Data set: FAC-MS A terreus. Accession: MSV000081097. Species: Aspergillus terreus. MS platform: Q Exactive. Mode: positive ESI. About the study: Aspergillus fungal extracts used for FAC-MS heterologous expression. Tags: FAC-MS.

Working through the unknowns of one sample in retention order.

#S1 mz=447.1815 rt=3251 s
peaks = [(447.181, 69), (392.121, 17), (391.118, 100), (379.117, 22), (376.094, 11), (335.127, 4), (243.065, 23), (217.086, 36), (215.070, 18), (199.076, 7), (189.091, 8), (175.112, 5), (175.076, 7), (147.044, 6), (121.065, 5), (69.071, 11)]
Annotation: Low-mass fragments fit 121.065 C8H9O+.

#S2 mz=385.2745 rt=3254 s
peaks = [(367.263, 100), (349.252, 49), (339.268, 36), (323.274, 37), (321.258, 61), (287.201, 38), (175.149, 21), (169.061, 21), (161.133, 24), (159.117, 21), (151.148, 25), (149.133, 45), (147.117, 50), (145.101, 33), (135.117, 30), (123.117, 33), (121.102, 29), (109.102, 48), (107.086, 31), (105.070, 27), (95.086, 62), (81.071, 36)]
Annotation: Low-mass fragments fit 169.061 C7H9N2O3+, 161.133 C12H17+, 159.117 C12H15+, 151.148 C11H19+, 149.133 C11H17+, 147.117 C11H15+, 145.101 C11H13+, 135.117 C10H15+, 123.117 C9H15+, 121.102 C9H13+, 109.102 C8H13+, 107.086 C8H11+, 105.070 C8H9+, 95.086 C7H11+.

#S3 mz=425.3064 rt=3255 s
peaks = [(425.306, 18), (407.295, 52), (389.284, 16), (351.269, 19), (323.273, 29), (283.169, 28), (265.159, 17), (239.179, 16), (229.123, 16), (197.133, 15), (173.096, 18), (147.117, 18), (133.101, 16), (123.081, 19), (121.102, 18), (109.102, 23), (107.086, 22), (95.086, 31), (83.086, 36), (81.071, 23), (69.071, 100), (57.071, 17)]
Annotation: Low-mass fragments fit 147.117 C11H15+, 133.101 C10H13+, 123.081 C8H11O+, 121.102 C9H13+, 109.102 C8H13+, 107.086 C8H11+, 95.086 C7H11+.

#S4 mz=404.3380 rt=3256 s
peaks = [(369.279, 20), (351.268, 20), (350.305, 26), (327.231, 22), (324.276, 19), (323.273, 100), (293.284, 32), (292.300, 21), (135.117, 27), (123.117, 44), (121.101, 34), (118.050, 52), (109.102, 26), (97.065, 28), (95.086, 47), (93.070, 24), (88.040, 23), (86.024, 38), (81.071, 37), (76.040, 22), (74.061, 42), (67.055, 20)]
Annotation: Low-mass fragments fit 135.117 C10H15+, 123.117 C9H15+, 121.101 C9H13+, 118.050 C4H8NO3+, 109.102 C8H13+, 97.065 C6H9O+, 95.086 C7H11+, 93.070 C7H9+, 88.040 C3H6NO2+, 86.024 C3H4NO2+.

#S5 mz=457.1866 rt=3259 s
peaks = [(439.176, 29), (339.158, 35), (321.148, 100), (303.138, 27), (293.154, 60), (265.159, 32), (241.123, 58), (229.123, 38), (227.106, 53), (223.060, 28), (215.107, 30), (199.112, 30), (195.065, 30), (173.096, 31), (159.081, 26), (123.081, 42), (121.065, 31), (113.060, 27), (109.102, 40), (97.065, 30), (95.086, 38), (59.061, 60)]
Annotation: Low-mass fragments fit 159.081 C11H11O+, 123.081 C8H11O+, 121.065 C8H9O+, 113.060 C6H9O2+, 109.102 C8H13+, 97.065 C6H9O+, 95.086 C7H11+.

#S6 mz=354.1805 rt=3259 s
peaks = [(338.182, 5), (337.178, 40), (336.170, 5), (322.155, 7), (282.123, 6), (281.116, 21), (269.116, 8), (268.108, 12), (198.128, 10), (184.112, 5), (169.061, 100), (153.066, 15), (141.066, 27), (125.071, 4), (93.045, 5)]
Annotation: Low-mass fragments fit 169.061 C7H9N2O3+, 153.066 C7H9N2O2+, 141.066 C6H9N2O2+.

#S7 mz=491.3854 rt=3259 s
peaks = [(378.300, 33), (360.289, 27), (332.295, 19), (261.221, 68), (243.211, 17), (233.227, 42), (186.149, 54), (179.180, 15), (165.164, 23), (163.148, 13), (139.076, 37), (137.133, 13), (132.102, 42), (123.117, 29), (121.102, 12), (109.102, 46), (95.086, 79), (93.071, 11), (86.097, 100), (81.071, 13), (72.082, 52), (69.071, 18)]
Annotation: Low-mass fragments fit 165.164 C12H21+, 163.148 C12H19+, 137.133 C10H17+, 132.102 C6H14NO2+, 123.117 C9H15+, 121.102 C9H13+, 109.102 C8H13+, 95.086 C7H11+, 93.071 C7H9+, 86.097 C5H12N+.

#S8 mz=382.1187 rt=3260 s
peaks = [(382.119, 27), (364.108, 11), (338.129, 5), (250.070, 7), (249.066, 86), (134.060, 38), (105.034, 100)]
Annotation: Unassigned.

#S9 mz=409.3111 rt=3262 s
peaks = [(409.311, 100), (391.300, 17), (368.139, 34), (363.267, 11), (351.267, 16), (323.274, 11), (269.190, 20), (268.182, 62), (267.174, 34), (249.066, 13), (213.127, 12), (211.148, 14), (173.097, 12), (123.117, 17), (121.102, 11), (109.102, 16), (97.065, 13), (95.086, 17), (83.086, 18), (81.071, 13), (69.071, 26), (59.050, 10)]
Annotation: Low-mass fragments fit 123.117 C9H15+, 121.102 C9H13+, 109.102 C8H13+, 97.065 C6H9O+, 95.086 C7H11+, 83.086 C6H11+, 81.071 C6H9+.

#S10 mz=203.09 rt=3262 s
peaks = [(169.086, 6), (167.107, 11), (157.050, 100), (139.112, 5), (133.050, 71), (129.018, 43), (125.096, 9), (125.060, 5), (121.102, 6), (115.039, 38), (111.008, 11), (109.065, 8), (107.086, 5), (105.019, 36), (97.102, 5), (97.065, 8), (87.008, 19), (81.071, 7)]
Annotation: Low-mass fragments fit 157.050 C7H9O4+, 133.050 C5H9O4+, 129.018 C5H5O4+, 125.096 C8H13O+, 125.060 C7H9O2+, 115.039 C5H7O3+, 109.065 C7H9O+, 105.019 C3H5O4+, 97.065 C6H9O+.

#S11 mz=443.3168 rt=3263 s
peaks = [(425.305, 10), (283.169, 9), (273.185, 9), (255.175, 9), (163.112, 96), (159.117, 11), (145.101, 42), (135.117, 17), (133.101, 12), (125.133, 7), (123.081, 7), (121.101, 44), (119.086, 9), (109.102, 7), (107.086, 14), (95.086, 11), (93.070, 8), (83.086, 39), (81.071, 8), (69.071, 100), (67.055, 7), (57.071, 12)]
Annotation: Low-mass fragments fit 163.112 C11H15O+, 159.117 C12H15+, 145.101 C11H13+, 135.117 C10H15+, 133.101 C10H13+, 125.133 C9H17+, 123.081 C8H11O+, 121.101 C9H13+, 119.086 C9H11+, 109.102 C8H13+, 107.086 C8H11+, 95.086 C7H11+, 93.070 C7H9+.

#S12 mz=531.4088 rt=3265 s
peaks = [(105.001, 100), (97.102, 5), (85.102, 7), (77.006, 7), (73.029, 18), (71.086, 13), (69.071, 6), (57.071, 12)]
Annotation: Low-mass fragments fit 97.102 C7H13+, 85.102 C6H13+.

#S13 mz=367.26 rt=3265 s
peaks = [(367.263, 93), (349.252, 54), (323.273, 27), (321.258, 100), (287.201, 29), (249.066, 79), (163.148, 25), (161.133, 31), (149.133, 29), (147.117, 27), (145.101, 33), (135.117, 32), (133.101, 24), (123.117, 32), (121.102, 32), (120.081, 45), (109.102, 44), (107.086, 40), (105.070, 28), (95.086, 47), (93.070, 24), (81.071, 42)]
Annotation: Low-mass fragments fit 163.148 C12H19+, 161.133 C12H17+, 149.133 C11H17+, 147.117 C11H15+, 145.101 C11H13+, 135.117 C10H15+, 133.101 C10H13+, 123.117 C9H15+, 121.102 C9H13+, 120.081 C8H10N+, 109.102 C8H13+, 107.086 C8H11+, 105.070 C8H9+, 95.086 C7H11+, 93.070 C7H9+.

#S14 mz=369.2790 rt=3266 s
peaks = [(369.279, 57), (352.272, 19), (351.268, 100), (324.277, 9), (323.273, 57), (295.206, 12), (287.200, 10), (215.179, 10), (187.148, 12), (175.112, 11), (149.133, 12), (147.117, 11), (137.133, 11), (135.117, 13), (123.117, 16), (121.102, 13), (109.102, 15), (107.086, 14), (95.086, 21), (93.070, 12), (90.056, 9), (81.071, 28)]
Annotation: Low-mass fragments fit 149.133 C11H17+, 147.117 C11H15+, 137.133 C10H17+, 135.117 C10H15+, 123.117 C9H15+, 121.102 C9H13+, 109.102 C8H13+, 107.086 C8H11+, 95.086 C7H11+, 93.070 C7H9+, 90.056 C3H8NO2+.

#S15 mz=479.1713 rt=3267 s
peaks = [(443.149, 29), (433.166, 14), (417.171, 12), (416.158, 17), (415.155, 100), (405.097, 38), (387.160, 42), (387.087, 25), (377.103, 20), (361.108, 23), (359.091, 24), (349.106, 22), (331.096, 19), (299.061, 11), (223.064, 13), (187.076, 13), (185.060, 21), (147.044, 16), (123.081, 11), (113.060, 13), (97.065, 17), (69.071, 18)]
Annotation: Low-mass fragments fit 123.081 C8H11O+, 113.060 C6H9O2+, 97.065 C6H9O+.

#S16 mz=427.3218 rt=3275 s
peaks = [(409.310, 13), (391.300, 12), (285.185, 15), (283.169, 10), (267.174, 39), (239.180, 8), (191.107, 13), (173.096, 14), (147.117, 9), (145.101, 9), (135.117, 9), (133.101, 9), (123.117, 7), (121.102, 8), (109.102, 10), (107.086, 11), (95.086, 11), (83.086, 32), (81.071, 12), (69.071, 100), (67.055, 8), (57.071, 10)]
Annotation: Low-mass fragments fit 147.117 C11H15+, 145.101 C11H13+, 135.117 C10H15+, 133.101 C10H13+, 123.117 C9H15+, 121.102 C9H13+, 109.102 C8H13+, 107.086 C8H11+, 95.086 C7H11+.

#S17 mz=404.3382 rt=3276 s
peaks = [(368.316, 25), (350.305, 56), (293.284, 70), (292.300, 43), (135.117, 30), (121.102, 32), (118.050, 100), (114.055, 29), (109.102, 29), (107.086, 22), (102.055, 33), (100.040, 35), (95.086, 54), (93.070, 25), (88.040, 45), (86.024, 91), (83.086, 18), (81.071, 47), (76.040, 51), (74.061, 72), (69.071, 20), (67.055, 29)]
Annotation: Low-mass fragments fit 135.117 C10H15+, 121.102 C9H13+, 118.050 C4H8NO3+, 114.055 C5H8NO2+, 109.102 C8H13+, 107.086 C8H11+, 102.055 C4H8NO2+, 100.040 C4H6NO2+, 95.086 C7H11+, 93.070 C7H9+, 88.040 C3H6NO2+, 86.024 C3H4NO2+.

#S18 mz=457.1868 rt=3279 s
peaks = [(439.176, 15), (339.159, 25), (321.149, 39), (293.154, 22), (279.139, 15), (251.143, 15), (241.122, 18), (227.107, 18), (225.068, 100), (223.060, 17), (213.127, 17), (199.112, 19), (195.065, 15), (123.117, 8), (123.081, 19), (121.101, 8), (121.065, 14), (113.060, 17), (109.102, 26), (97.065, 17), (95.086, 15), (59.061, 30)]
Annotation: Low-mass fragments fit 123.117 C9H15+, 123.081 C8H11O+, 121.101 C9H13+, 121.065 C8H9O+, 113.060 C6H9O2+, 109.102 C8H13+, 97.065 C6H9O+, 95.086 C7H11+.

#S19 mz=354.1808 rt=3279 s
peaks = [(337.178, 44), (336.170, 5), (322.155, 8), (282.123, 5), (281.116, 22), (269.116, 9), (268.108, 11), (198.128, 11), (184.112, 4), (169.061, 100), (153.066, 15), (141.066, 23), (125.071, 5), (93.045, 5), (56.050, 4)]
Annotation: Low-mass fragments fit 169.061 C7H9N2O3+, 153.066 C7H9N2O2+, 141.066 C6H9N2O2+.

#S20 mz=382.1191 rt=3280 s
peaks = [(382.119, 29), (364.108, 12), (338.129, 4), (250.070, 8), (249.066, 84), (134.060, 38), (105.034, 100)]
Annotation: No confident match or formula.

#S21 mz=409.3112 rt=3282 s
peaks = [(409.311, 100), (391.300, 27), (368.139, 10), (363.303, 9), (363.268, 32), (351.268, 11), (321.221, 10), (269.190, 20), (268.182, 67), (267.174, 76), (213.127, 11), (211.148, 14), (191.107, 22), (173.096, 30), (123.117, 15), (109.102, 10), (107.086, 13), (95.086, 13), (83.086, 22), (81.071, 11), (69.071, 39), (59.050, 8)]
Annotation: Low-mass fragments fit 123.117 C9H15+, 109.102 C8H13+, 107.086 C8H11+, 95.086 C7H11+, 83.086 C6H11+.

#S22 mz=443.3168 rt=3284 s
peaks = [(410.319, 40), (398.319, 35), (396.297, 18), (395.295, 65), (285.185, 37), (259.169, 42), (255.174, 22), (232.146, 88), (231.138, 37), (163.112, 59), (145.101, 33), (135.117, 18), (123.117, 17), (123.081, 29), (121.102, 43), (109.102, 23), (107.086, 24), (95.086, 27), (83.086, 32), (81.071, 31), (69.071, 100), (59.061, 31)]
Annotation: Low-mass fragments fit 163.112 C11H15O+, 145.101 C11H13+, 135.117 C10H15+, 123.117 C9H15+, 123.081 C8H11O+, 121.102 C9H13+, 109.102 C8H13+, 107.086 C8H11+, 95.086 C7H11+.
